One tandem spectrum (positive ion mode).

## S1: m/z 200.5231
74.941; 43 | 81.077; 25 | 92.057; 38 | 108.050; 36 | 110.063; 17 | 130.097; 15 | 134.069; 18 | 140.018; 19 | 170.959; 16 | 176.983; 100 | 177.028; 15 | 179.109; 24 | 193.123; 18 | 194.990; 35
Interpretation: No confident formula. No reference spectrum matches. Elutes at 2.6 min.

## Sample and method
Organism: Mus musculus
Acquired on: impact
Run details: material: ear tissue, lesion site or matched center; time: 8 weeks post-infection; treatment: uninfected control; extract: aqueous (50% methanol)
Dataset: Leishmania major ear infection Apr 2017
Accession: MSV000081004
